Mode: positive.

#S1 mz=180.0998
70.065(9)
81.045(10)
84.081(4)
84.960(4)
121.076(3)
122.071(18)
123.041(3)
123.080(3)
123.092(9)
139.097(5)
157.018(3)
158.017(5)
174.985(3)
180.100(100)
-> Ion formula C8H15NNaO2+; adduct and structure open. This ion alone may not settle the call. Retention 0.3 min.

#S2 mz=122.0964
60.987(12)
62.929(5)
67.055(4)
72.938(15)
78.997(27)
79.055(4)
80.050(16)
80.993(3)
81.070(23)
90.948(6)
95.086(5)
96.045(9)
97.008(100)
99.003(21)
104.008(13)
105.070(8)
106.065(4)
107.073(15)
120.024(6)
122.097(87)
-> Tentative composition C8H12N+. Retention 0.4 min.

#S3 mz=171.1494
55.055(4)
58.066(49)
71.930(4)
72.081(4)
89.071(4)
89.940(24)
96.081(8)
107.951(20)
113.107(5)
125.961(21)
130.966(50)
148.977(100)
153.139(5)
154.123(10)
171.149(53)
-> Ion C9H19N2O+, likely [M+H]+ of C9H18N2O; structure open. Some main peaks are unassigned, so the spectrum may be mixed. Retention 0.8 min.

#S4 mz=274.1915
58.066(12) (C3H8N+)
73.964(6)
215.119(16) (C13H15N2O+ loss of C3H9N)
217.134(30) (C13H17N2O+ loss of C3H7N)
257.165(50) (C16H21N2O+ loss of NH3)
274.192(100) (precursor)
-> Ion C16H24N3O+, likely [M+H]+ of C16H23N3O; structure open. Estimated probability 0.89. Retention 2.1 min.

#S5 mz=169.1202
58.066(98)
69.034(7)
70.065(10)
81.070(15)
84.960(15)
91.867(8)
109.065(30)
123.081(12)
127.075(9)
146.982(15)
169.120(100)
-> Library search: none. No confident formula. Fragments with one fitting formula: 123.081 C8H11O+, 109.065 C7H9O+. Retention 2.3 min.

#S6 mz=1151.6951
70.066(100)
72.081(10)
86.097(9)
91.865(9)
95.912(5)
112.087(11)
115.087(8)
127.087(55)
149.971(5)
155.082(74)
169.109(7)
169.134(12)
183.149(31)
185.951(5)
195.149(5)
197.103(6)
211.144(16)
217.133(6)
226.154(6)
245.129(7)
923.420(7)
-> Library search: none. No confident formula. Fragments with one fitting formula: 169.134 C9H17N2O+, 169.109 C7H13N4O+, 155.082 C7H11N2O2+, 127.087 C6H11N2O+, 115.087 C5H11N2O+, 112.087 C5H10N3+, 86.097 C5H12N+, 72.081 C4H10N+, 70.066 C4H8N+. Retention 3.8 min.

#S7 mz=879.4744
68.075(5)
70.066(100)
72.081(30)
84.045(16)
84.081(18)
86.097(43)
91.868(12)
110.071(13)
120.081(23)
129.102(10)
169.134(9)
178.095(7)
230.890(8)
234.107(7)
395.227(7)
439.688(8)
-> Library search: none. No confident formula. Fragments with one fitting formula: 169.134 C9H17N2O+, 129.102 C6H13N2O+, 120.081 C8H10N+, 110.071 C5H8N3+, 86.097 C5H12N+, 84.081 C5H10N+, 84.045 C4H6NO+, 70.066 C4H8N+. Retention 4.5 min.

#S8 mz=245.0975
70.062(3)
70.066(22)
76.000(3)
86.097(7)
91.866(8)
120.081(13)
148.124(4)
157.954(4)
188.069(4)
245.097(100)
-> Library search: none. No confident formula. Fragments with one fitting formula: 86.097 C5H12N+, 70.066 C4H8N+. Retention 4.5 min.

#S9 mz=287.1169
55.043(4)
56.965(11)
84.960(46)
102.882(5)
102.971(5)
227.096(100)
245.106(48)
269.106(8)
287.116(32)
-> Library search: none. No confident formula. Mass differences fit C2H2O to 245.106, C2H4O2 to 227.096. Retention 4.9 min.

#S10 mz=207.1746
57.070(7) (C4H9+ loss of C10H14O)
67.055(14) (C5H7+ loss of C9H16O)
69.070(6) (C5H9+ loss of C9H14O)
71.049(7) (C4H7O+ loss of C10H16)
71.086(7) (C5H11+ loss of C9H12O)
79.054(8) (C6H7+ loss of C8H16O)
81.070(20) (C6H9+ loss of C8H14O)
84.960(33)
85.065(12) (C5H9O+ loss of C9H14)
91.054(14) (C7H7+ loss of C7H16O)
93.070(13) (C7H9+ loss of C7H14O)
95.086(29) (C7H11+ loss of C7H12O)
105.070(10) (C8H9+ loss of C6H14O)
107.085(16) (C8H11+ loss of C6H12O)
109.101(20) (C8H13+ loss of C6H10O)
115.964(16)
119.086(21) (C9H11+ loss of C5H12O)
121.101(11) (C9H13+ loss of C5H10O)
123.117(15) (C9H15+ loss of C5H8O)
133.101(32) (C10H13+ loss of C4H10O)
135.117(6) (C10H15+ loss of C4H8O)
137.096(7) (C9H13O+ loss of C5H10)
147.117(20) (C11H15+ loss of C3H8O)
149.132(6) (C11H17+ loss of C3H6O)
161.133(7) (C12H17+ loss of C2H6O)
163.148(12) (C12H19+ loss of C2H4O)
189.164(70) (C14H21+ loss of H2O)
207.174(100) (precursor)
-> Ion C14H23O+, likely [M+H]+ of C14H22O; structure open. Estimated probability 0.74. Retention 6.3 min.

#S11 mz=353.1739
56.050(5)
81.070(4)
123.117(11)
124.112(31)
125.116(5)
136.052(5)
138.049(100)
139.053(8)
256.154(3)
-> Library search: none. Ranked ion formulas (unconfirmed): C14H29N2O6S+ (71% of fragment height). Fragments with one fitting formula: 124.112 C8H14N+, 123.117 C9H15+, 56.050 C3H6N+. Retention 6.3 min.

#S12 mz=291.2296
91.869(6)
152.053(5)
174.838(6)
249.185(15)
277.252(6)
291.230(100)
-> Ion formula C17H32NaO2+; adduct and structure open. This ion alone may not settle the call. Retention 6.6 min.

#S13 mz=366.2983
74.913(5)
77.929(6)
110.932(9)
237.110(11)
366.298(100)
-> Ion formula C20H41NNaO3+; adduct and structure open. This ion alone may not settle the call. Retention 7.1 min.

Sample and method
Organism or sample type: Pseudomonas psychrophila
MS platform: Q Exactive
Preparation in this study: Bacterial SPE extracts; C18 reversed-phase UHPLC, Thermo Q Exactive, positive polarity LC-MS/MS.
Sample metadata: method: C18 RP, positive, Q Exactive
Study: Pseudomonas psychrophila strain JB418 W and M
